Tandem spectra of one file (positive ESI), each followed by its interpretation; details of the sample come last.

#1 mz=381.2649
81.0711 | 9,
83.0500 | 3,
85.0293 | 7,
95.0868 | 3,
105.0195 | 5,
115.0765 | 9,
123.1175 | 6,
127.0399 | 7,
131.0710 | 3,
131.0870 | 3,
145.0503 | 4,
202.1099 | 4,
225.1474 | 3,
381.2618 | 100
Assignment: Small ions: 127.0399 C6H7O3+, 115.0765 C6H11O2+, 85.0293 C4H5O2+. tR 3.3 min.

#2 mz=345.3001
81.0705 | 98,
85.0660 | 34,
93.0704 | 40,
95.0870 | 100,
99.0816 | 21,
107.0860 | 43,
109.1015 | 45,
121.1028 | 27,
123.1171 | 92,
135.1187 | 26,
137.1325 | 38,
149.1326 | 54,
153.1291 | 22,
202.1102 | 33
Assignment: Peaks explained: 149.1326 C11H17+, 123.1171 C9H15+, 81.0705 C6H9+. The ion is C20H41O4+. tR 3.5 min.

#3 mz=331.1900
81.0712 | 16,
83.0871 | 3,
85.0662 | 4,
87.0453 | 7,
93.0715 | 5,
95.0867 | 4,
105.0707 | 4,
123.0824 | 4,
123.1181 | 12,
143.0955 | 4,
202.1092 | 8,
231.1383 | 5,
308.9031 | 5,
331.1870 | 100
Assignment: Small ions: 123.1181 C9H15+, 105.0707 C8H9+, 95.0867 C7H11+. tR 3.5 min.

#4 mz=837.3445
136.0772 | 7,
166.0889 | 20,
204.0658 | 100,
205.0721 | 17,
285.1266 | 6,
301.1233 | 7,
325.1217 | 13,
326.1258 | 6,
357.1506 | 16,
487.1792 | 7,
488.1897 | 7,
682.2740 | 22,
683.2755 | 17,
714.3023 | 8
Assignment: Best ion formula, uncertain: C42H51N4O14+. What was isolated is the M+2 isotope of that ion. tR 3.5 min.

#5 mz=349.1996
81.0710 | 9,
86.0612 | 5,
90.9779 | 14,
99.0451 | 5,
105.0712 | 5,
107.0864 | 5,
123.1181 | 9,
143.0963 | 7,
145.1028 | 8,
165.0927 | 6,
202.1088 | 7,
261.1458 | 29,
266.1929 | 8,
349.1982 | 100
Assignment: Small ions: 107.0864 C8H11+, 99.0451 C5H7O2+, 86.0612 C4H8NO+. tR 3.6 min.

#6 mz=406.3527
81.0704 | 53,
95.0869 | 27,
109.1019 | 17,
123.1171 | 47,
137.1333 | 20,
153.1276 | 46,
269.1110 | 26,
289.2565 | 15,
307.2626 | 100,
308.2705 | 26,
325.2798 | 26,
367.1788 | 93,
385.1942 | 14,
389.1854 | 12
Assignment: Fragment formulas: 307.2626 C20H35O2+, 123.1171 C9H15+, 81.0704 C6H9+. Best ion formula, uncertain: C22H48NO5+. tR 3.6 min.
Structure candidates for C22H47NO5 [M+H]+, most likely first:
2-amino-12,16-dimethylicosane-3,5,10,14,15-pentol, CCCCC(C)C(O)C(O)CC(C)CC(O)CCCCC(O)CC(O)C(C)N: 0.21
other: 0.79

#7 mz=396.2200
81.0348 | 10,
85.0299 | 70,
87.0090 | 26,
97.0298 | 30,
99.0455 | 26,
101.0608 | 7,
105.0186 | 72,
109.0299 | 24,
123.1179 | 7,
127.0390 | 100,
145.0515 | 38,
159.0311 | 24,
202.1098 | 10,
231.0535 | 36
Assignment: Small ions: 123.1179 C9H15+, 105.0186 C3H5O4+, 101.0608 C5H9O2+. tR 3.7 min.

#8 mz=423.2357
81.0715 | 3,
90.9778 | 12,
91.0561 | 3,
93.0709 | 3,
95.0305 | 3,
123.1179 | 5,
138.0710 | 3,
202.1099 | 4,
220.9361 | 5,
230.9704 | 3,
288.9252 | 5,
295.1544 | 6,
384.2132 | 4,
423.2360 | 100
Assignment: Small ions: 123.1179 C9H15+, 93.0709 C7H9+. tR 3.7 min.

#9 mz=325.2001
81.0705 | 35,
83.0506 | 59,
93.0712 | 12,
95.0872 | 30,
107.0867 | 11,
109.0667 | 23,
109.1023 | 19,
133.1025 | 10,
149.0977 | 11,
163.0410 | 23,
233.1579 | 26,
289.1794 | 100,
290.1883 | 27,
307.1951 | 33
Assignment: Losses from the precursor: 2 H2O to 289.1794. Small ions: 109.1023 C8H13+, 107.0867 C8H11+, 81.0705 C6H9+. tR 3.8 min.

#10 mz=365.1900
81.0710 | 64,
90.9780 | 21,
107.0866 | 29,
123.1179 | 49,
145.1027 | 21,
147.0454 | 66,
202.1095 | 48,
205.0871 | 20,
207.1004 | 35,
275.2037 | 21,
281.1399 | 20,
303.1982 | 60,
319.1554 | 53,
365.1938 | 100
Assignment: Small ions: 123.1179 C9H15+, 107.0866 C8H11+. tR 3.9 min.

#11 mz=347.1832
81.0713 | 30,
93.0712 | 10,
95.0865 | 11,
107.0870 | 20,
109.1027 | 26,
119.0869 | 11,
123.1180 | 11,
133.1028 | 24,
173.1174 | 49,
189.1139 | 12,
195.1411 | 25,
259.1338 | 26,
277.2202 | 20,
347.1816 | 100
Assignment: Small ions: 123.1180 C9H15+, 95.0865 C7H11+. tR 3.9 min.

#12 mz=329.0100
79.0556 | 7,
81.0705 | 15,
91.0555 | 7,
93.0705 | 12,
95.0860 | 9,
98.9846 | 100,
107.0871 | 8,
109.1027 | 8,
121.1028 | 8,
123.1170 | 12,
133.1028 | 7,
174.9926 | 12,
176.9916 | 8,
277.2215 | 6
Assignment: Small ions: 123.1170 C9H15+, 93.0705 C7H9+, 81.0705 C6H9+. tR 4.7 min.

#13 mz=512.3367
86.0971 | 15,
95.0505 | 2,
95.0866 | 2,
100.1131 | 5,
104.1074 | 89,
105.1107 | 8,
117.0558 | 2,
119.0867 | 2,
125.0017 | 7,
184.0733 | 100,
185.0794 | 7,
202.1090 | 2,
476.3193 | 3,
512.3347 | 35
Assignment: A weak lead: LPC 16:0;O, C24H50NO8P, [M+H]+. tR 4.9 min.

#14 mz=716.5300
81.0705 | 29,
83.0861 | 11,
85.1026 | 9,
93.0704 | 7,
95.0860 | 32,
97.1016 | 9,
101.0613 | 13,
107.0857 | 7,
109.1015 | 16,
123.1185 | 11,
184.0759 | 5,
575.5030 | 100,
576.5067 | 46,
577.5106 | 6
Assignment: Small ions: 109.1015 C8H13+, 95.0860 C7H11+, 81.0705 C6H9+. tR 5.2 min.

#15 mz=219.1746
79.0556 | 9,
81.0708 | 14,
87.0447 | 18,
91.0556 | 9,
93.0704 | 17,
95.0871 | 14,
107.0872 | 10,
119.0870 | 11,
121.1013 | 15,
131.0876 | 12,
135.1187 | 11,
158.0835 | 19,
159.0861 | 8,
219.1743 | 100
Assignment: The ion is C15H23O+. tR 5.2 min.

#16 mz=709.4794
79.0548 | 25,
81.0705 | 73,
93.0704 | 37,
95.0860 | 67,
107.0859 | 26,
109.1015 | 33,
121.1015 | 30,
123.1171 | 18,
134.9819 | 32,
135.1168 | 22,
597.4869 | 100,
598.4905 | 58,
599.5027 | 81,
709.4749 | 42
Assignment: Assigned ions: 599.5027 C39H67O4+, 597.4869 C39H65O4+, 109.1015 C8H13+, 95.0860 C7H11+, 93.0704 C7H9+, 81.0705 C6H9+. Tentatively CCC=CCC=CCC=CCCCCCCCC(=O)OC(COC(=O)CCCCCCCC=CCC=CCCCCC)COP(=O)(O)OC or a related isomer (C40H69O8P, [M+H]+). Likely class: Glycerophospholipids. tR 5.2 min.
Structure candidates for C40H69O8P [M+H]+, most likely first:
CCC=CCC=CCC=CCCCCCCCC(=O)OC(COC(=O)CCCCCCCC=CCC=CCCCCC)COP(=O)(O)OC: 0.55
other: 0.45

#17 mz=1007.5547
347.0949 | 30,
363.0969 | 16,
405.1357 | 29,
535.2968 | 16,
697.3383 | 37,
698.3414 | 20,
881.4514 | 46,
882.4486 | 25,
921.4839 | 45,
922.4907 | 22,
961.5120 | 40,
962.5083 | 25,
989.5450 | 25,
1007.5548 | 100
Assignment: Losses from the precursor: H2O to 989.5450, C2H6O to 961.5120. tR 5.3 min.

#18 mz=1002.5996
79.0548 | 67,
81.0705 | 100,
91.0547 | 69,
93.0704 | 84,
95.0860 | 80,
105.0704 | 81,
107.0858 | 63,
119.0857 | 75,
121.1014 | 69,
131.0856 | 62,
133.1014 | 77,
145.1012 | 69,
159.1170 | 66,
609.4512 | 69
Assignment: Best ion formula, uncertain: C51H88NO18+. tR 5.3 min.

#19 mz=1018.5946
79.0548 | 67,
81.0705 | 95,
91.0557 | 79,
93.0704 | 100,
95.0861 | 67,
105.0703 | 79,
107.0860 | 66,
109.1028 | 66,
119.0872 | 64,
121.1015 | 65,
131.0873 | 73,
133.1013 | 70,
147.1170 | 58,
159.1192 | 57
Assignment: Small ions: 105.0703 C8H9+, 93.0704 C7H9+, 81.0705 C6H9+. tR 5.3 min.

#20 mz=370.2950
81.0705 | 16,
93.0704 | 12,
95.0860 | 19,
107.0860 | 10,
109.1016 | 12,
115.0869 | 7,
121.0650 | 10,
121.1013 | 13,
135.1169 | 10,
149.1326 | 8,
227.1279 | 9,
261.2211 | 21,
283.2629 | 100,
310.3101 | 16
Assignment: Likely the lipid MG 18:3 (C21H36O4, [M+NH4]+). tR 5.5 min.

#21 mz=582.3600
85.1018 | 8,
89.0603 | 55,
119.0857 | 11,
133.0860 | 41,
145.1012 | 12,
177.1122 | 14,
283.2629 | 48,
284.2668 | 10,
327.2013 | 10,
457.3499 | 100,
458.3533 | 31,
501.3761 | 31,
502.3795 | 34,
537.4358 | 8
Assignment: Small ions: 145.1012 C11H13+, 119.0857 C9H11+, 89.0603 C4H9O2+. Possible markers: 89.0603 (polyethylene glycol unit). tR 5.8 min.

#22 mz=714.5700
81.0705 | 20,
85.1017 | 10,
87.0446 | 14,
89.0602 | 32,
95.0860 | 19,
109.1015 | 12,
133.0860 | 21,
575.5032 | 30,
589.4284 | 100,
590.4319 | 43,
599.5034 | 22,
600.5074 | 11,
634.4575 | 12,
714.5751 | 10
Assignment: C37H80NO11+; most likely C37H76O11 as [M+NH4]+. No structure assigned. Much of the strong signal is not assigned to this ion. tR 5.9 min.

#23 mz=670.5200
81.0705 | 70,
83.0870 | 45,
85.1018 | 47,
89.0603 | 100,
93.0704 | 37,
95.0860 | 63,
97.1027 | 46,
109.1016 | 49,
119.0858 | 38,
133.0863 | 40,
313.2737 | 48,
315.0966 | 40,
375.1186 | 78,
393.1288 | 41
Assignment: Small ions: 95.0860 C7H11+, 89.0603 C4H9O2+, 81.0705 C6H9+. Possible markers: 89.0603 (polyethylene glycol unit). tR 6.0 min.

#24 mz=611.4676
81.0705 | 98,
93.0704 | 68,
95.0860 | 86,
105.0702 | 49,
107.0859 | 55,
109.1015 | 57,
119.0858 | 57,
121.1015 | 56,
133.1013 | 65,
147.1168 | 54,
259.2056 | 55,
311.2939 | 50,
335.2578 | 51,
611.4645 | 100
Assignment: Small ions: 95.0860 C7H11+, 93.0704 C7H9+, 81.0705 C6H9+. tR 6.1 min.

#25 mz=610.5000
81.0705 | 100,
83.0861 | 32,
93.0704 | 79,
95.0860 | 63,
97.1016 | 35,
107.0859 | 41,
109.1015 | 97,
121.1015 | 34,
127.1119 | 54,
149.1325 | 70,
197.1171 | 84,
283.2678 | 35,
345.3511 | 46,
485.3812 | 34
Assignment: Best ion formula, uncertain: C36H68NO6+. This scan alone may not settle the call. tR 6.2 min.

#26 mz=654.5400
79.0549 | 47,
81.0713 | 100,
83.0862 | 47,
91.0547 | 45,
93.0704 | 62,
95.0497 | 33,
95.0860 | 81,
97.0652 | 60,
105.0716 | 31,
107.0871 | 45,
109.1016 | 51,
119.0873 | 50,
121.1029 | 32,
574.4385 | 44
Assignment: Small ions: 97.0652 C6H9O+, 95.0860 C7H11+, 93.0704 C7H9+. tR 6.3 min.

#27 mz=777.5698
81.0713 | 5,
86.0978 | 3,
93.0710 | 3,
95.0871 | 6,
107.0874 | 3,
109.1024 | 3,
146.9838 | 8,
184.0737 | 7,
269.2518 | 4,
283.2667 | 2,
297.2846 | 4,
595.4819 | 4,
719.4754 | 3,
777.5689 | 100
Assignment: Small ions: 109.1024 C8H13+, 93.0710 C7H9+. tR 6.3 min.

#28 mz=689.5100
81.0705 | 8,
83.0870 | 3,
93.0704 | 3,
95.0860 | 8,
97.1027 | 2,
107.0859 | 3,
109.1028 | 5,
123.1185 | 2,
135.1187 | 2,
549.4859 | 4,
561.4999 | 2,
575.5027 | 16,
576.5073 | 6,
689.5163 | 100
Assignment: Small ions: 95.0860 C7H11+, 93.0704 C7H9+, 81.0705 C6H9+. tR 6.3 min.

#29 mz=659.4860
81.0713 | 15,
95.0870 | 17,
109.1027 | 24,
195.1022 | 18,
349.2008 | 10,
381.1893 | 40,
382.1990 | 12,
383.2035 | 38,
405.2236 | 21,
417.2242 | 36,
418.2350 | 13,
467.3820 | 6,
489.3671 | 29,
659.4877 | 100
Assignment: No annotation. tR 6.3 min.

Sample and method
Sample origin: Zea mays
Acquired on: Q-Exactive
Study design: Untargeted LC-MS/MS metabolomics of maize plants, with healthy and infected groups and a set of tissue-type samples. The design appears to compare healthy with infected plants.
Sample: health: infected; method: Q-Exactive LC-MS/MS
Project: 3D-Maize I
Keywords: Maize, Metabolomics, LC-MS/MS
